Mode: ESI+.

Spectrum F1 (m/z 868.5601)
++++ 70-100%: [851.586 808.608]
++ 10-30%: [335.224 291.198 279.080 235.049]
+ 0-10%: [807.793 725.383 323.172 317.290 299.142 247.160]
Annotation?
The ion is C43H82NO16+. A better scan would help confirm this. Much of the strong signal is not assigned to this ion. RT = 14.8 min

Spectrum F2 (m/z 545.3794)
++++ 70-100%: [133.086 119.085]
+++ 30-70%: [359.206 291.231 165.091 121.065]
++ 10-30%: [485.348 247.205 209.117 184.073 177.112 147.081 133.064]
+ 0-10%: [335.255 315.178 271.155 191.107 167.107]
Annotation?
C28H53N2O8+; most likely C28H49NO8 as [M+NH4]+. No structure assigned. (p = 0.90). RT = 14.8 min.
Structure candidates for C28H49NO8 [M+NH4]+, most likely first: CCCCCCCCCc1ccc(OCCOCCOCCOCCOCCOCCOC(N)=O)cc1 (in silico) (0.16) | none of these (0.84)
Peak assignments: 119.085: C9H11+ | 121.065: C8H9O+ | 133.064: C9H9O+ | 147.081: C10H11O+ | 165.091: C10H13O2+ | 167.107: C10H15O2+ | 184.073: C9H12O4+• | 191.107: C12H15O2+ | 209.117: C12H17O3+ | 247.205: C17H27O+ | 291.231: C19H31O2+ | 359.206: C18H31O7+ | 485.348: C27H49O7+

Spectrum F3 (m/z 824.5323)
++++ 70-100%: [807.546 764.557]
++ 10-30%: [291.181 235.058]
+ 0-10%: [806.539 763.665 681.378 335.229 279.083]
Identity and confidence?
The ion is C41H78NO15+. A better scan would help confirm this. RT = 14.9 min

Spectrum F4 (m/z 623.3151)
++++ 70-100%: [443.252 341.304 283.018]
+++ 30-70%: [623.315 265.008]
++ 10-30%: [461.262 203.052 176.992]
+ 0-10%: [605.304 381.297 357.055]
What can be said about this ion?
Likely the lipid LPI 18:0 (C27H53O12P, [M+Na]+). (p = 0.74). RT = 14.9 min.
Peak assignments: 176.992: C3H7NaO5P+ | 203.052: C6H12NaO6+ | 265.008: C6H11NaO8P+ | 283.018: C6H13NaO9P+ | 341.304: C21H41O3+ | 357.055: C9H19NaO11P+ | 381.297: C21H42NaO4+ | 443.252: C21H41NaO6P+ | 461.262: C21H43NaO7P+ | 605.304: C27H51NaO11P+ | 623.315: precursor

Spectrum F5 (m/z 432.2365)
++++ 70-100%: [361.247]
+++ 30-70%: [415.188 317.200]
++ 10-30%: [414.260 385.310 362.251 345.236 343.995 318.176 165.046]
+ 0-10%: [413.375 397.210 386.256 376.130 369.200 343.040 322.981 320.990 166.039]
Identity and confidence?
Best ion formula, uncertain: C24H34NO6+. A better scan would help confirm this. Much of the strong signal is not assigned to this ion. RT = 14.9 min

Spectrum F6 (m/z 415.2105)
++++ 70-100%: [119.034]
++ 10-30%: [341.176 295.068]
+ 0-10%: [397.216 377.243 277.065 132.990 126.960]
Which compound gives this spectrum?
Best ion formula, uncertain: C24H31O6+. This ion alone may not settle the call. (p = 0.60). RT = 15.0 min.
Peak assignments: 119.034: C4H7O4+

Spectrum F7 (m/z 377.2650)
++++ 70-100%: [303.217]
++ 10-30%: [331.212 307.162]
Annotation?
Best ion formula, uncertain: C21H38NaO4+. A better scan would help confirm this. Much of the strong signal is not assigned to this ion. RT = 15.0 min

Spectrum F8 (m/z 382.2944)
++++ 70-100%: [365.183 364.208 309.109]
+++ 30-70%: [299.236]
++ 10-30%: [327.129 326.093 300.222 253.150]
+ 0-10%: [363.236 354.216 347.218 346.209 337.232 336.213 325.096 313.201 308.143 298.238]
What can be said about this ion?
Best ion formula, uncertain: C22H40NO4+. Much of the strong signal is not assigned to this ion. RT = 15.0 min

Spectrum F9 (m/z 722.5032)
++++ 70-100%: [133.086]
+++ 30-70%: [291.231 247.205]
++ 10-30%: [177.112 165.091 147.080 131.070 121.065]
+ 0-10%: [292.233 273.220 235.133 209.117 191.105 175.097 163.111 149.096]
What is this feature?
[M+NH4]+ of C37H68O12; a weak lead is CCCCCCCCCc1ccc(OCCOCCOCCOCCOCCOCCOCCOCCOCCOCCOCCO)cc1 or something close to it. Class: Phenol ethers. (p = 0.53). RT = 15.0 min.
Structure candidates for C37H68O12 [M+NH4]+, most likely first: CCCCCCCCCc1ccc(OCCOCCOCCOCCOCCOCCOCCOCCOCCOCCOCCO)cc1 (0.39) | CCCCCCC(C)(C)c1ccc(OCCOCCOCCOCCOCCOCCOCCOCCOCCOCCOCCO)cc1 (0.05) | CCC(C)CCC(CC)c1ccc(OCCOCCOCCOCCOCCOCCOCCOCCOCCOCCOCCO)cc1 (0.05) | CCCCCC(C)(CC)c1ccc(OCCOCCOCCOCCOCCOCCOCCOCCOCCOCCOCCO)cc1 (0.04) | none of these (0.47)
Peak assignments: 121.065: C8H9O+ | 131.070: C6H11O3+ | 133.086: C6H13O3+ | 147.080: C10H11O+ | 149.096: C10H13O+ | 163.111: C11H15O+ | 165.091: C10H13O2+ | 175.097: C8H15O4+ | 177.112: C8H17O4+ | 209.117: C12H17O3+ | 235.133: C14H19O3+ | 247.205: C17H27O+ | 273.220: C19H29O+ | 291.231: C19H31O2+

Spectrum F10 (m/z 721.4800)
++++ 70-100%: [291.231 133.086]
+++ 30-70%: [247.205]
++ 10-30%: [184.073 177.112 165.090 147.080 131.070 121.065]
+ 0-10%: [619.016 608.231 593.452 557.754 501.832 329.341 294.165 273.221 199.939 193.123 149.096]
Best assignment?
C36H69N2O12+; most likely C36H65NO12 as [M+NH4]+. No structure assigned. (p = 0.76). RT = 15.0 min.
Peak assignments: 121.065: C8H9O+ | 131.070: C6H11O3+ | 133.086: C6H13O3+ | 147.080: C10H11O+ | 149.096: C10H13O+ | 165.090: C10H13O2+ | 177.112: C8H17O4+ | 184.073: C9H12O4+• | 193.123: C12H17O2+ | 247.205: C17H27O+ | 273.221: C19H29O+ | 291.231: C19H31O2+ | 329.341: C21H45O2+ | 593.452: C34H61N2O6+

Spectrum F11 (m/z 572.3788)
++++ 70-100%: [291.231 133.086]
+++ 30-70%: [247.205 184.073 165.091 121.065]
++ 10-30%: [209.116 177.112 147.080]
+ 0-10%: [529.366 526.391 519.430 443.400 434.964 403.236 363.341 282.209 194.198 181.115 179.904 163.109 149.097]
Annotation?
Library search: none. Formula: undetermined. By mass alone: 133.086 C6H13O3+, 121.065 C8H9O+. Often a marker: 133.086 (polyethylene glycol unit); isomers are possible. RT = 15.1 min

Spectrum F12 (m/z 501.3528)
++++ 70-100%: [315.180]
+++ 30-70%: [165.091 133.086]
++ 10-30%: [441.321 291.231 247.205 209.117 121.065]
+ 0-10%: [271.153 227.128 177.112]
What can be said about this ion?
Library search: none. Tentative formulas, best first: C26H49N2O7+, score 0.33. By mass alone: 133.086 C6H13O3+, 121.065 C8H9O+. Often a marker: 133.086 (polyethylene glycol unit); isomers are possible. RT = 15.2 min

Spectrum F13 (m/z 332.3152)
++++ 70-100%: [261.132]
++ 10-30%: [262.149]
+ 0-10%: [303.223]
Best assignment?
The ion is C19H42NO3+. A better scan would help confirm this. Much of the strong signal is not assigned to this ion. RT = 15.2 min

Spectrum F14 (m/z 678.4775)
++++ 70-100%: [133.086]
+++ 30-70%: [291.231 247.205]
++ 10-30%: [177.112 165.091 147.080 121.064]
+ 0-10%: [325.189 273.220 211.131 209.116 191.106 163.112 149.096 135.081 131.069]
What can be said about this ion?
[M+NH4]+ of C35H64O11; a weak lead is CCCCCCCCCc1ccc(OCCOCCOCCOCCOCCOCCOCCOCCOCCOCCO)cc1 or something close to it. Class: Phenol ethers. (p = 0.53). RT = 15.2 min.
Structure candidates for C35H64O11 [M+NH4]+, most likely first: CCCCCCCCCc1ccc(OCCOCCOCCOCCOCCOCCOCCOCCOCCOCCO)cc1 (0.34) | CC(C)CC(C)CC(C)c1ccc(OCCOCCOCCOCCOCCOCCOCCOCCOCCOCCO)cc1 (0.06) | CCC(C)CCC(CC)c1ccc(OCCOCCOCCOCCOCCOCCOCCOCCOCCOCCO)cc1 (0.06) | CCCCCCC(C)(C)c1ccc(OCCOCCOCCOCCOCCOCCOCCOCCOCCOCCO)cc1 (0.04) | CC(C)CCCCCCc1ccc(OCCOCCOCCOCCOCCOCCOCCOCCOCCOCCO)cc1 (0.03) | none of these (0.47)
Peak assignments: 121.064: C8H9O+ | 131.069: C6H11O3+ | 133.086: C6H13O3+ | 135.081: C9H11O+ | 147.080: C10H11O+ | 149.096: C10H13O+ | 163.112: C11H15O+ | 165.091: C10H13O2+ | 177.112: C8H17O4+ | 191.106: C12H15O2+ | 209.116: C12H17O3+ | 247.205: C17H27O+ | 273.220: C19H29O+ | 291.231: C19H31O2+

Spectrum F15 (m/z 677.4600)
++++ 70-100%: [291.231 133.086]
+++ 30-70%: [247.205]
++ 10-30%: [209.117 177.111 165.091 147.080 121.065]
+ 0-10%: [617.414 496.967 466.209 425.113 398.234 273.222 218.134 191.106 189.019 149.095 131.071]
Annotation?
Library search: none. Tentative formulas, best first: C39H65O9+, score 0.78. The first would be C39H64O9 as [M+H]+. Under C39H65O9+: fragment formulas: 291.231 C19H31O2+, 273.222 C19H29O+, 247.205 C17H27O+, 209.117 C12H17O3+, 191.106 C12H15O2+, 165.091 C10H13O2+, 147.080 C10H11O+, 131.071 C6H11O3+, 121.065 C8H9O+. RT = 15.2 min

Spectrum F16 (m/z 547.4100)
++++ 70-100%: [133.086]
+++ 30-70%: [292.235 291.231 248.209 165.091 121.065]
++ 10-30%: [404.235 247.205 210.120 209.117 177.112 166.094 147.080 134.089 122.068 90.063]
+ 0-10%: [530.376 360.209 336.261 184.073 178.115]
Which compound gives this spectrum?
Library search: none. Tentative formulas, best first: C32H55N2O5+, score 0.26. By mass alone: 133.086 C6H13O3+, 121.065 C8H9O+. Often a marker: 133.086 (polyethylene glycol unit); isomers are possible. RT = 15.3 min

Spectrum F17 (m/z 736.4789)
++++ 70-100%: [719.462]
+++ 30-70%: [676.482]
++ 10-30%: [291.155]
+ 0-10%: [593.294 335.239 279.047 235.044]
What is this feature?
Best ion formula, uncertain: C37H70NO13+. A better scan would help confirm this. RT = 15.3 min

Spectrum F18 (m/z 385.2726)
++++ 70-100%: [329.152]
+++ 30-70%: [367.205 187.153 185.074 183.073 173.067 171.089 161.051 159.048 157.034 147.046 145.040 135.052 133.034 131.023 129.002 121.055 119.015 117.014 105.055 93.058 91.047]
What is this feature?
Best ion formula, uncertain: C25H37O3+. A better scan would help confirm this. Much of the strong signal is not assigned to this ion. RT = 15.3 min

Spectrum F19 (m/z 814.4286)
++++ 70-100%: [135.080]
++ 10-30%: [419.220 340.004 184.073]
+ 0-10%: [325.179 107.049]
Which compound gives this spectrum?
[M+NH4]+ of C51H56O8, probably CC(C)(c1ccc(O)cc1)c1ccc(OCC(O)COc2ccc(C(C)(C)c3ccc(OCC(O)COc4ccc(C(C)(C)c5ccc(O)cc5)cc4)cc3)cc2)cc1. Class: Benzene and substituted derivatives. (p = 0.72). RT = 15.3 min.
Structure candidates for C51H56O8 [M+NH4]+, most likely first: CC(C)(c1ccc(O)cc1)c1ccc(OCC(O)COc2ccc(C(C)(C)c3ccc(OCC(O)COc4ccc(C(C)(C)c5ccc(O)cc5)cc4)cc3)cc2)cc1 (0.72) | none of these (0.28)
Peak assignments: 107.049: C7H7O+ | 135.080: C9H11O+ (*C(C)(C)c1ccc(O)cc1) | 184.073: C9H12O4+• | 325.179: C21H25O3+ | 419.220: C27H31O4+

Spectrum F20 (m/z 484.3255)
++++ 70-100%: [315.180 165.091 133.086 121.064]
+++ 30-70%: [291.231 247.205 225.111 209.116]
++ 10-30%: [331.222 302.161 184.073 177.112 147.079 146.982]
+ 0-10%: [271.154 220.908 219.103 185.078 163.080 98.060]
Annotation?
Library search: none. Formula: undetermined. By mass alone: 133.086 C6H13O3+, 121.064 C8H9O+, 98.060 C5H8NO+. Often a marker: 133.086 (polyethylene glycol unit); isomers are possible. RT = 15.4 min

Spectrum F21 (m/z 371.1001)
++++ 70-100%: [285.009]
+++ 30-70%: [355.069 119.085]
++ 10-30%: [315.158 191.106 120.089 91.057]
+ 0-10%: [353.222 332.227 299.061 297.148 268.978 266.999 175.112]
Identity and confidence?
Likely siloxane background ion. A better scan would help confirm this. (p = 0.93). RT = 15.4 min

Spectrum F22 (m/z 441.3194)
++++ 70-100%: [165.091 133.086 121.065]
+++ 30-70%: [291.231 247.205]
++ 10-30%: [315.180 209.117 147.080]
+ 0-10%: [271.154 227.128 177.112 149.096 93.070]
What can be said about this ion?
[M+H]+ of C25H44O6; a weak lead is CCCCCCCCCc1ccc(OCCOCCOCCOCCOCCO)cc1 or something close to it. Class: Phenol ethers. (p = 0.52). RT = 15.4 min.
Structure candidates for C25H44O6 [M+H]+, most likely first: CCCCCCCCCc1ccc(OCCOCCOCCOCCOCCO)cc1 (0.12) | CCCCCCC(C)(C)c1ccc(OCCOCCOCCOCCOCCO)cc1 (0.09) | CCC(C)CCC(CC)c1ccc(OCCOCCOCCOCCOCCO)cc1 (0.04) | none of these (0.75)
Peak assignments: 93.070: C7H9+ | 121.065: C8H9O+ | 147.080: C10H11O+ | 149.096: C10H13O+ | 165.091: C10H13O2+ | 209.117: C12H17O3+ | 227.128: C12H19O4+ | 247.205: C17H27O+ | 271.154: C14H23O5+ | 291.231: C19H31O2+ | 315.180: C16H27O6+

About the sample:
Sample origin: Homo sapiens
Instrument: LTQ Orbitrap Velos
Preparation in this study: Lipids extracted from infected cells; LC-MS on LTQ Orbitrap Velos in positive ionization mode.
This injection: treatment: mock infection; dose: MOI 5; material: cells; time: 48 h post-infection; method: lipidomics, positive ionization, LTQ Orbitrap Velos; strain: 2B4
Title: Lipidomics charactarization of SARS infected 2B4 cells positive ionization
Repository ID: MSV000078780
